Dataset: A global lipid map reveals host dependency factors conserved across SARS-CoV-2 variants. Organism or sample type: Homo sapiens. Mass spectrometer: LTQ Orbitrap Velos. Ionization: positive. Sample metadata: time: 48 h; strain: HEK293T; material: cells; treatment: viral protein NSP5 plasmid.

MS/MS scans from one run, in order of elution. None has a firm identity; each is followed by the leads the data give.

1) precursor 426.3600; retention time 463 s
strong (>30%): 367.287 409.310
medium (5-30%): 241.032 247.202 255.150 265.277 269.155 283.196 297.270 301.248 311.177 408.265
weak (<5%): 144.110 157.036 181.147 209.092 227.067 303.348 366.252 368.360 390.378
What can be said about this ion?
Tentative composition C25H48NO4+. Much of the strong signal is not assigned to this ion.

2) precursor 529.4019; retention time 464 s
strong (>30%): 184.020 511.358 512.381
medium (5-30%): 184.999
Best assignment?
Tentative composition C32H53N2O4+. This scan alone may not settle the call. Much of the strong signal is not assigned to this ion.

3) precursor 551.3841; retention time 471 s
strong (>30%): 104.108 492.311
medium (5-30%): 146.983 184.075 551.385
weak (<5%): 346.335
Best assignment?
Tentative composition C32H52N2NaO4+. This ion alone may not settle the call.
Peak assignments: 104.108 C5H14NO+ | 184.075 C10H11NNaO+ | 492.311 C29H43NNaO4+ | 551.385 C32H52N2NaO4+ (precursor)

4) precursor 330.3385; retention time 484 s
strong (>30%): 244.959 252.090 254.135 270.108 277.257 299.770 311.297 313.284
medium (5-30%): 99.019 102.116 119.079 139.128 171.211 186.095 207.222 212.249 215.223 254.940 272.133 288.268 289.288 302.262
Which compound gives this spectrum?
Tentative composition C20H44NO2+. Much of the strong signal is not assigned to this ion.

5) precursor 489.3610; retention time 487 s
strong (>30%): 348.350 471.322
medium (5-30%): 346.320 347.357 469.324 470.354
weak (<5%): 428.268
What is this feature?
Tentative composition C30H49O5+. This scan alone may not settle the call. Much of the strong signal is not assigned to this ion.

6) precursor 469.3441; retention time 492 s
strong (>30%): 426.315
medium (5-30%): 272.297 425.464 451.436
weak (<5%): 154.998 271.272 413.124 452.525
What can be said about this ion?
Formula candidates: C29H45N2O3+, score 0.17.

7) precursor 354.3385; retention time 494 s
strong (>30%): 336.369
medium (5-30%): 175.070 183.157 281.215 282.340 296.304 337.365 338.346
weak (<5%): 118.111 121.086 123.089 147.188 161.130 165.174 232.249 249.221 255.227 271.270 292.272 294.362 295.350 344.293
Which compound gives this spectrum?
Tentative composition C22H44NO2+. This scan alone may not settle the call. Much of the strong signal is not assigned to this ion.

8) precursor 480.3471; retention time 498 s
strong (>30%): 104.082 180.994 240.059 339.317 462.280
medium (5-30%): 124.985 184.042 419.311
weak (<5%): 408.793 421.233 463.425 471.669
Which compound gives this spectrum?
Tentative composition C24H51NO6P+. This scan alone may not settle the call. Much of the strong signal is not assigned to this ion.

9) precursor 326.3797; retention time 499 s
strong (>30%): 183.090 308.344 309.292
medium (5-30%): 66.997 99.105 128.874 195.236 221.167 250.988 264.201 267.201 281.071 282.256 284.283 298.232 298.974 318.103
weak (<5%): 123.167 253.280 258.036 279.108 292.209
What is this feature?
Tentative composition C22H48N+. Much of the strong signal is not assigned to this ion.

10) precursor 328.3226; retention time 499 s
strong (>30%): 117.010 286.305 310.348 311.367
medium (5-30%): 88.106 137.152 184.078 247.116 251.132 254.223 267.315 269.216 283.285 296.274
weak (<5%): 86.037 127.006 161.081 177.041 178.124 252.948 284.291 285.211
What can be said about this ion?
Tentative composition C20H42NO2+. Much of the strong signal is not assigned to this ion.

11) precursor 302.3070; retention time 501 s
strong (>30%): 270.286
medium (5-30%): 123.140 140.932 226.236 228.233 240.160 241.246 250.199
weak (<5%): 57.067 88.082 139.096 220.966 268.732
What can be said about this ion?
Composition C18H40NO2+; not identified further. Much of the strong signal is not assigned to this ion.

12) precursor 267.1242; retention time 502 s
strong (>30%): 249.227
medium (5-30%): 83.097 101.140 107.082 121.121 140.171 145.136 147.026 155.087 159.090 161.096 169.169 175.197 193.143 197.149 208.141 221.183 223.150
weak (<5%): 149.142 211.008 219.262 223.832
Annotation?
Composition C14H19O5+; not identified further. This scan alone may not settle the call. Much of the strong signal is not assigned to this ion.

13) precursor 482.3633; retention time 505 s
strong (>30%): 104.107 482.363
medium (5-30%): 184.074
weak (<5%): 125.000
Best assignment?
Probably LPC O-16:0, C24H52NO6P, as [M+H]+.
Peak assignments: 104.107 C5H14NO+ | 184.074 C5H15NO4P+ | 482.363 C24H53NO6P+ (precursor)

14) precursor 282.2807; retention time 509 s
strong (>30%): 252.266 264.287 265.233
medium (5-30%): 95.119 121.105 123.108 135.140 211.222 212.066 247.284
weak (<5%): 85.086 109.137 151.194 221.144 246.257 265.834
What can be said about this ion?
Tentative composition C18H36NO+. Much of the strong signal is not assigned to this ion.

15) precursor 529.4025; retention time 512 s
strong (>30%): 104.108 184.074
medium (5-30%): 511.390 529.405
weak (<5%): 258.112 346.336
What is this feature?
Small ions: 104.108 C5H14NO+. Formula candidates: C32H53N2O4+, score 0.86.

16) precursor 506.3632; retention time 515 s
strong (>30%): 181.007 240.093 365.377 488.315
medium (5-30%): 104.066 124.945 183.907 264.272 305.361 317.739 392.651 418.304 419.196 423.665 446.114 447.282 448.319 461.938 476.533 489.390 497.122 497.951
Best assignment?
Tentative composition C26H53NO6P+. Much of the strong signal is not assigned to this ion.

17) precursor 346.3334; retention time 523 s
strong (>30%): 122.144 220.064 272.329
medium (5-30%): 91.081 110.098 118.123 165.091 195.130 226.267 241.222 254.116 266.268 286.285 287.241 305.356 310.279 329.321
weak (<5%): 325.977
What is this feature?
Tentative composition C20H44NO3+. Much of the strong signal is not assigned to this ion.

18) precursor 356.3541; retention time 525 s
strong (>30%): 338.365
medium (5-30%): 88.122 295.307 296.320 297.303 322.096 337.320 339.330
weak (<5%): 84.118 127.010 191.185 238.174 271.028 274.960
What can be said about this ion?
Composition C22H46NO2+; not identified further. Much of the strong signal is not assigned to this ion.

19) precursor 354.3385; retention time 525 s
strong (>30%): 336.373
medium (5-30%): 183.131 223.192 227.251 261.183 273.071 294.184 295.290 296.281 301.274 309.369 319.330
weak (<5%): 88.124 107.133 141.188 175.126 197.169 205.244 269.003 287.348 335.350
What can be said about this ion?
Tentative composition C22H44NO2+. Much of the strong signal is not assigned to this ion.

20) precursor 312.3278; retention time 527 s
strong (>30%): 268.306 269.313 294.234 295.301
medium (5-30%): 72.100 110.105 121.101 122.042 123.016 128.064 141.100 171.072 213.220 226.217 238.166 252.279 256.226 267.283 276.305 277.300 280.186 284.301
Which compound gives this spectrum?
Tentative composition C20H42NO+. Much of the strong signal is not assigned to this ion.

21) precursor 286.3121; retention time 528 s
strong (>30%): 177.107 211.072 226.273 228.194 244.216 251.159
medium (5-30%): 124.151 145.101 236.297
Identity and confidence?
Tentative composition C18H40NO+. This scan alone may not settle the call. Much of the strong signal is not assigned to this ion.

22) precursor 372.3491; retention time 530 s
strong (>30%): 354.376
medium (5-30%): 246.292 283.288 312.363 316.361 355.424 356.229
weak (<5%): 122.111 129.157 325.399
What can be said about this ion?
Tentative composition C22H46NO3+. Much of the strong signal is not assigned to this ion.
